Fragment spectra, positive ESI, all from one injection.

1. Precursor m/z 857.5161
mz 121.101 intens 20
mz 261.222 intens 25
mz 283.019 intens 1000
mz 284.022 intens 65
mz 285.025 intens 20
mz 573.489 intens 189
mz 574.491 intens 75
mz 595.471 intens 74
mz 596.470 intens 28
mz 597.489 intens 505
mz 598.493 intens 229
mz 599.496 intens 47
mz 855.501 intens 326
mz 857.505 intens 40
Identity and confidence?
Likely formula C43H79O13P ([M+Na]+, ion C43H79NaO13P+). Likely class: Glycerophospholipids. (p = 0.76). RT = 10.4 min.
Peak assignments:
- 597.489 = C39H65O4+
- 573.489 = C37H65O4+
- 283.019 = C6H13NaO9P+

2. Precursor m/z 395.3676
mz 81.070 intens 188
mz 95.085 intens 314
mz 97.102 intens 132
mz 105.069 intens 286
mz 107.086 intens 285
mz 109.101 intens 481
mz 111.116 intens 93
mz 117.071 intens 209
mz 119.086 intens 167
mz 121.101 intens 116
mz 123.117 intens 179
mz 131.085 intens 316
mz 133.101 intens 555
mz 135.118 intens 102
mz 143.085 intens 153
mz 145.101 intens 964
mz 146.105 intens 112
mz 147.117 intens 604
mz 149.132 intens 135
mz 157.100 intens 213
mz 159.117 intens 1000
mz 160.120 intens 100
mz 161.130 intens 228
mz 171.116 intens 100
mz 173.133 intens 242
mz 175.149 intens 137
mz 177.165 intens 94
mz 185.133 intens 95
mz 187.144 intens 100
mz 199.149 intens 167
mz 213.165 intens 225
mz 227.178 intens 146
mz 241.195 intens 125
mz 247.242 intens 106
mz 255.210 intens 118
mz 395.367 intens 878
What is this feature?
Tentative composition C29H47+. Likely class: Steroids and steroid derivatives. (p = 0.88). RT = 9.8 min.
Possible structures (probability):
- Ikshusterol, CCC(CCC(C)C1CCC2C3C(O)C=C4CC(O)CCC4(C)C3CCC12C)C(C)C as [M+H-2H2O]+, p=19%
- Stigmast-4-ene-3,6-diol, CCC(CCC(C)C1CCC2C3CC(O)C4=CC(O)CCC4(C)C3CCC12C)C(C)C as [M+H-2H2O]+, p=4%
- CCC(CCC(C)C1CCC2C3C=CC4=CC=CCC4(C)C3CCC12C)C(C)C as [M+H]+, p=4%
- other, p=73%
Peak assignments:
- 395.367 = C29H47+ precursor
- 255.210 = C19H27+ (C10H20 lost)
- 247.242 = C18H31+ (C11H16 lost)
- 241.195 = C18H25+ (C11H22 lost)
- 199.149 = C15H19+ (C14H28 lost)
- 175.149 = C13H19+
- 159.117 = C12H15+
- 149.132 = C11H17+
- 147.117 = C11H15+
- 145.101 = C11H13+
- 143.085 = C11H11+
- 133.101 = C10H13+
- 131.085 = C10H11+
- 123.117 = C9H15+
- 121.101 = C9H13+
- 119.086 = C9H11+
- 117.071 = C9H9+
- 111.116 = C8H15+
- 109.101 = C8H13+
- 107.086 = C8H11+
- 105.069 = C8H9+
- 95.085 = C7H11+
- 81.070 = C6H9+

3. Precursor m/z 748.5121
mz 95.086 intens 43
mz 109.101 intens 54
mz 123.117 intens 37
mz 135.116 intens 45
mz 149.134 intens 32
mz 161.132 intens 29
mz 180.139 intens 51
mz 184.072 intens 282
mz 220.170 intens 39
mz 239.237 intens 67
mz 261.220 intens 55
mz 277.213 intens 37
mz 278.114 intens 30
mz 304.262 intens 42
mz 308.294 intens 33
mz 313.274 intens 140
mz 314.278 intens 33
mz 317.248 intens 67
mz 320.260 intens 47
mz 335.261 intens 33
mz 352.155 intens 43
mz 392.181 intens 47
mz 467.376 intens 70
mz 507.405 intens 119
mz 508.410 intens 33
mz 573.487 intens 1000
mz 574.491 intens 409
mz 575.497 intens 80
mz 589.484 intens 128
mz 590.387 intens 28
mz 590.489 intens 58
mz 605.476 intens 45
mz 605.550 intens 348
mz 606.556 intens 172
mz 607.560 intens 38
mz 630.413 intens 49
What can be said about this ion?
Likely formula C39H74NO10P ([M+H]+, ion C39H75NO10P+). Likely class: Glycerophospholipids. (p = 0.77). RT = 9.5 min.
Peak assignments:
- 630.413 = C33H61NO8P+ (C6H14O2 lost)
- 605.476 = C37H65O6+ (C2H10NO4P lost)
- 589.484 = C37H65O5+ (C2H10NO5P lost)
- 573.487 = C37H65O4+ (C2H10NO6P lost)
- 507.405 = C31H55O5+
- 352.155 = C21H22NO4+
- 317.248 = C21H33O2+
- 313.274 = C19H37O3+
- 304.262 = C20H34NO+
- 261.220 = C18H29O+
- 239.237 = C16H31O+
- 184.072 = C5H15NO4P+
- 135.116 = C10H15+
- 109.101 = C8H13+
- 95.086 = C7H11+

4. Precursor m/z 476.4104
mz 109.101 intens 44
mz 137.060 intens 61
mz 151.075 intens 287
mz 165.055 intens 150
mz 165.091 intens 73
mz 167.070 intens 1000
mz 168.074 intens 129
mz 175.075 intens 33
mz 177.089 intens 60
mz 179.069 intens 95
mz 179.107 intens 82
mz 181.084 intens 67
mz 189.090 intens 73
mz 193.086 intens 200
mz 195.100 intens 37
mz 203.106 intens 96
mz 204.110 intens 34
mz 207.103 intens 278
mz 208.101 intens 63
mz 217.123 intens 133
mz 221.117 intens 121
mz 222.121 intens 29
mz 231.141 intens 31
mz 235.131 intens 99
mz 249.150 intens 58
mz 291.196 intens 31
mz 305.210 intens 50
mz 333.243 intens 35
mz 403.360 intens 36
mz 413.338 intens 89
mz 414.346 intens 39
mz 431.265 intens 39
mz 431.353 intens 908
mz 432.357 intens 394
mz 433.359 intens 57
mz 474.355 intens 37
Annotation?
Mass differences fit C2H7N to 431.353. Small ions: 165.091 C10H13O2+, 137.060 C8H9O2+. RT = 10.7 min

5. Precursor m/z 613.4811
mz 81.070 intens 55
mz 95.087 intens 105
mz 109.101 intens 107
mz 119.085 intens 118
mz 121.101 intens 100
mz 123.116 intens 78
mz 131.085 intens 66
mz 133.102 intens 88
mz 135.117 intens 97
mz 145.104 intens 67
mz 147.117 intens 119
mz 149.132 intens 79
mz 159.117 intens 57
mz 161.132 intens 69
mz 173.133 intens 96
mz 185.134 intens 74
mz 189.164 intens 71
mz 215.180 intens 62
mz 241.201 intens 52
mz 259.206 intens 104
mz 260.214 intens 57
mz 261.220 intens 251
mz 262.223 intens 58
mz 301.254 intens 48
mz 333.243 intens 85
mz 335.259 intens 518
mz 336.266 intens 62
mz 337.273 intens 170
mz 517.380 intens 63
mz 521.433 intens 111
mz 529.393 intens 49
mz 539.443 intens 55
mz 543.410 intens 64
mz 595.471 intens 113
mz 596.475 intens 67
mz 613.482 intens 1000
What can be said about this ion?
Likely formula C39H64O5 ([M+H]+, ion C39H65O5+). Likely class: Glycerolipids. (p = 0.94). RT = 9.1 min.
Peak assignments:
- 613.482 = C39H65O5+ precursor
- 595.471 = C39H63O4+ (H2O lost)
- 539.443 = C36H59O3+ (C3H6O2 lost)
- 521.433 = C36H57O2+ (C3H8O3 lost)
- 337.273 = C21H37O3+
- 336.266 = C21H36O3+•
- 335.259 = C21H35O3+
- 333.243 = C21H33O3+
- 261.220 = C18H29O+
- 259.206 = C18H27O+
- 189.164 = C14H21+
- 173.133 = C13H17+
- 161.132 = C12H17+
- 159.117 = C12H15+
- 149.132 = C11H17+
- 147.117 = C11H15+
- 135.117 = C10H15+
- 131.085 = C10H11+
- 123.116 = C9H15+
- 121.101 = C9H13+
- 119.085 = C9H11+
- 109.101 = C8H13+
- 81.070 = C6H9+

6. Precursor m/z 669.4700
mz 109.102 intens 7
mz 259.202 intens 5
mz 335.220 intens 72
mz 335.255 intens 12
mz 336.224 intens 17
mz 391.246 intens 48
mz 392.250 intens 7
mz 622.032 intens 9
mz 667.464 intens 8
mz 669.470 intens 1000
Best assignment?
Tentative composition C39H66NaO7+. RT = 9.5 min.
Peak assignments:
- 335.255 = C19H36NaO3+
- 109.102 = C8H13+

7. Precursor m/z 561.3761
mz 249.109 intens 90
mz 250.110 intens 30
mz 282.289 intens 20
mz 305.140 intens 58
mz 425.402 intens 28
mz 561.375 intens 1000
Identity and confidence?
Tentative composition C31H54NaO7+. RT = 9.4 min

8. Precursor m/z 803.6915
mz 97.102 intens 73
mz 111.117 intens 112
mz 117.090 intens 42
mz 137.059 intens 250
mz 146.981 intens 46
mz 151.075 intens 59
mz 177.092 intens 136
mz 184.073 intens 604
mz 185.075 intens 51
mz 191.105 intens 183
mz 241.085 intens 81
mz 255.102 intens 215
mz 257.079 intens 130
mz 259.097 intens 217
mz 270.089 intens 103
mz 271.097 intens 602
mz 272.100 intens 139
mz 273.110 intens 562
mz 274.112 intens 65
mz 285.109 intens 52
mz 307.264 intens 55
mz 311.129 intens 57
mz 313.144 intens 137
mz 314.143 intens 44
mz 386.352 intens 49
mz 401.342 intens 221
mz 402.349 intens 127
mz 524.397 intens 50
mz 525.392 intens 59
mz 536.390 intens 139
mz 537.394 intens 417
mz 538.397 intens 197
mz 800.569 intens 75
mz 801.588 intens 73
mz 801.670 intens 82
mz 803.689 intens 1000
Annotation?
Small ions: 111.117 C8H15+, 97.102 C7H13+. RT = 10.6 min

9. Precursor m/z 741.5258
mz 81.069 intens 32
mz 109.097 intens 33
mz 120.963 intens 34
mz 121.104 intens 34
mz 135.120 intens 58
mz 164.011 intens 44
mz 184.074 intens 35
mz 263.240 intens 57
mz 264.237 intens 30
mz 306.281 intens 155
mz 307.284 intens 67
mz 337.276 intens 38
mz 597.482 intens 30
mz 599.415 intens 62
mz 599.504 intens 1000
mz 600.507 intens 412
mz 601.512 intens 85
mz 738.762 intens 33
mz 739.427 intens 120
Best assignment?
The ion is C41H75NO8P+. Likely class: Glycerophospholipids. The selected precursor is its M+1 isotope peak. (p = 0.94). RT = 13.0 min

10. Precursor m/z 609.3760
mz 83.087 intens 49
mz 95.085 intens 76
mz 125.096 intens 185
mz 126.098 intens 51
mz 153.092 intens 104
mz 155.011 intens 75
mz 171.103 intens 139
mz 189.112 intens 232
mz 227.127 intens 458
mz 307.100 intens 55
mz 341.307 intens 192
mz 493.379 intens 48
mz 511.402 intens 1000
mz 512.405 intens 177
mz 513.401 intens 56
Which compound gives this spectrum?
Small ions: 125.096 C8H13O+, 95.085 C7H11+. RT = 8.8 min

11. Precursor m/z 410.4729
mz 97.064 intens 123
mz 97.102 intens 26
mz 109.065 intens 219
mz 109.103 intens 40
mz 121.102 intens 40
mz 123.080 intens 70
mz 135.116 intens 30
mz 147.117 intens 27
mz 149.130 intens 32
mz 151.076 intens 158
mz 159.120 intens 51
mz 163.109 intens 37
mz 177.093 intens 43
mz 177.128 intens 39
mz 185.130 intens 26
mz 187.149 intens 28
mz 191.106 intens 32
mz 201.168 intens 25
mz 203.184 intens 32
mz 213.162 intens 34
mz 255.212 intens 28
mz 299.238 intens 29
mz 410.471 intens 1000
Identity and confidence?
Small ions: 147.117 C11H15+, 135.116 C10H15+, 121.102 C9H13+, 109.065 C7H9O+, 97.064 C6H9O+. RT = 10.8 min

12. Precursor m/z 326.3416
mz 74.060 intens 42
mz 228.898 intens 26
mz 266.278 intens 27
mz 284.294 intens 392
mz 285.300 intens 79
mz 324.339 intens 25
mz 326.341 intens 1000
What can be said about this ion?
Likely formula C21H43NO ([M+H]+, ion C21H44NO+). (p = 0.87). RT = 9.8 min.
Possible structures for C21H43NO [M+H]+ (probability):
- N-propan-2-yloctadecanamide, CCCCCCCCCCCCCCCCCC(=O)NC(C)C, p=22%
- other, p=78%
Peak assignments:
- 284.294 = C18H38NO+ (C3H6 lost)
- 74.060 = C3H8NO+

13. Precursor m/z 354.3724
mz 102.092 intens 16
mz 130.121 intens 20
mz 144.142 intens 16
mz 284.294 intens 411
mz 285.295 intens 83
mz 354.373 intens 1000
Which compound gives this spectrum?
Likely formula C23H47NO ([M+H]+, ion C23H48NO+). Likely class: Fatty Acyls. (p = 0.82). RT = 10.1 min.
Possible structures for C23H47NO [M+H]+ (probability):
- amylamine-C18:0, CCCCCCCCCCCCCCCCCC(=O)NCCCCC, p=17%
- N-octadecylpentanamide, CCCCCCCCCCCCCCCCCCNC(=O)CCCC, p=6%
- N-(3-methylbutyl)octadecanamide, CCCCCCCCCCCCCCCCCC(=O)NCCC(C)C, p=5%
- other, p=72%
Peak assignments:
- 354.373 = C23H48NO+ precursor
- 284.294 = C18H38NO+ (C5H10 lost)

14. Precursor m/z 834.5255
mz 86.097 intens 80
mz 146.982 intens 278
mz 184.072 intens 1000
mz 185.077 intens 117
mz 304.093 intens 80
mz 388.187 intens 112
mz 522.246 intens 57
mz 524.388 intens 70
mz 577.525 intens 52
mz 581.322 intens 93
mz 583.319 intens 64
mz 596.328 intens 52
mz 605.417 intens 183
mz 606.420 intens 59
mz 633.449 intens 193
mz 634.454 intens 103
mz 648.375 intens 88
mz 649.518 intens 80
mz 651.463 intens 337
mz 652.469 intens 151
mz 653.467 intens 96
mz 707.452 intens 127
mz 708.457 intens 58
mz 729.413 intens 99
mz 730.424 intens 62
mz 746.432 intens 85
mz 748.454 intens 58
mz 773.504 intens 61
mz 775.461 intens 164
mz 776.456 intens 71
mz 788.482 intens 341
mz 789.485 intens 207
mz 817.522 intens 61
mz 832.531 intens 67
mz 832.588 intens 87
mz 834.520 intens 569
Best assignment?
Tentative composition C44H78NNaO10P+. (p = 0.73). RT = 8.9 min.
Peak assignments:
- 834.520 = C44H78NNaO10P+ precursor
- 788.482 = C42H72NNaO9P+ (C2H6O lost)
- 524.388 = C30H55NO4P+
- 522.246 = C23H41NO10P+
- 184.072 = C9H12O4+•
- 146.982 = C2H5NaO4P+

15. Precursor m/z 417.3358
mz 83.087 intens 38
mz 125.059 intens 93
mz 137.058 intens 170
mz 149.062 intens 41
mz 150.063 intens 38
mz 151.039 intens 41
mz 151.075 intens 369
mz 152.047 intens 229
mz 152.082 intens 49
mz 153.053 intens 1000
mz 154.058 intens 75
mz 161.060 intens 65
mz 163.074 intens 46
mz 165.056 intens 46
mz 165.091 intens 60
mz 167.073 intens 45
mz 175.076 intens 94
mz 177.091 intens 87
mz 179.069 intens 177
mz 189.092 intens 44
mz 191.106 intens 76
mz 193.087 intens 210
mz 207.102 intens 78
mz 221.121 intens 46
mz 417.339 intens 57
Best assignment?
Tentative composition C27H45O3+. This spectrum alone may not be enough to confirm it. RT = 10.6 min

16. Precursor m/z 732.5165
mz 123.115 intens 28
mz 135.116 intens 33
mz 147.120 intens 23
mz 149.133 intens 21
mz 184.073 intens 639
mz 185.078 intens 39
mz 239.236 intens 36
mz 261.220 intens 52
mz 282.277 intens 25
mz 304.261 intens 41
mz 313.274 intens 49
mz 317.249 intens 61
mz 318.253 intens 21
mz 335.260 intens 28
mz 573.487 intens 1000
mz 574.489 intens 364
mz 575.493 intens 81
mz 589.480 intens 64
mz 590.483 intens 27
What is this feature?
Tentative composition C39H75NO9P+. (p = 0.61). RT = 9.5 min.
Peak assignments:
- 589.480 = C37H65O5+ (C2H10NO4P lost)
- 573.487 = C37H65O4+ (C2H10NO5P lost)
- 313.274 = C19H37O3+
- 184.073 = C5H15NO4P+

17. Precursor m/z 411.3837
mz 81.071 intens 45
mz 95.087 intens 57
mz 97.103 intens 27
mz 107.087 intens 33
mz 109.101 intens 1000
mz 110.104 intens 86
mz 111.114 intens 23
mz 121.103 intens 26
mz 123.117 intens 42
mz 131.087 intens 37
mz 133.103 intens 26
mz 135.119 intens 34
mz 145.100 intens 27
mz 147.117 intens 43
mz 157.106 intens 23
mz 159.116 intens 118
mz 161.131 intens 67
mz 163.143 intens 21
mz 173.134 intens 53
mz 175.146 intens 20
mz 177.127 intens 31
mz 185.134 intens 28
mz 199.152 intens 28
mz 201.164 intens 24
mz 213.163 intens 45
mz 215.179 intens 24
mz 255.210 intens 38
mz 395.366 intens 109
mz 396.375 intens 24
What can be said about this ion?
Tentative formulas, best first: C26H51O3+ (35% of fragment height). The first would be C26H50O3 as [M+H]+. Assuming C26H51O3+: peaks explained: 159.116 C12H15+, 147.117 C11H15+, 123.117 C9H15+, 109.101 C8H13+. RT = 9.8 min

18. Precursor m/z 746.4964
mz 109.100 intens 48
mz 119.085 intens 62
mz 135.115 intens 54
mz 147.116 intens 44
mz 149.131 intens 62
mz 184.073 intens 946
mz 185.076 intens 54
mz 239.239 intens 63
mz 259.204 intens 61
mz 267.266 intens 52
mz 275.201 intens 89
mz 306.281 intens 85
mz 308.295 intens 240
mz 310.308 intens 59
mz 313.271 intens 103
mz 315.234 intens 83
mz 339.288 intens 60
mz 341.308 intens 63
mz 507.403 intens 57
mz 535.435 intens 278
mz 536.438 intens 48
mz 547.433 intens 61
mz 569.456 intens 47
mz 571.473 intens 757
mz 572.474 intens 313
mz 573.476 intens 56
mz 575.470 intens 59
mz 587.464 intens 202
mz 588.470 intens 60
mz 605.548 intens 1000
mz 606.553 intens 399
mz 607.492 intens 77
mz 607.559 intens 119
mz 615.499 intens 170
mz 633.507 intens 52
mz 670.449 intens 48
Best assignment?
Tentative composition C39H73NO10P+. Likely class: Glycerophospholipids. (p = 0.85). RT = 9.2 min.
Peak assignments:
- 607.492 = C37H67O6+ (C2H6NO4P lost)
- 587.464 = C37H63O5+ (C2H10NO5P lost)
- 571.473 = C37H63O4+ (C2H10NO6P lost)
- 569.456 = C37H61O4+ (C2H12NO6P lost)
- 547.433 = C34H59O5+ (C5H14NO5P lost)
- 535.435 = C33H59O5+
- 507.403 = C31H55O5+
- 339.288 = C21H39O3+
- 308.295 = C20H38NO+
- 275.201 = C18H27O2+
- 184.073 = C5H15NO4P+
- 147.116 = C11H15+
- 119.085 = C9H11+
- 109.100 = C8H13+

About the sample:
Source given for the study: food metagenome
Acquired on: maXis
Preparation in this study: Ethanol extraction of food samples; C18 reversed-phase UHPLC on a Bruker maXis Impact, positive-mode LC-MS/MS.
Method: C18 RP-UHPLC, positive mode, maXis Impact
Extract: ethanol
Material: black eyed peas
Food group: Cowpeas_dry_cooked_NS_as_to_fat_added_in_cooking
Data set: GFOP - Food - Plate15 grain
Tags: Global FoodOmics, GFOP, food, grain, metabolome, microbiome
Repository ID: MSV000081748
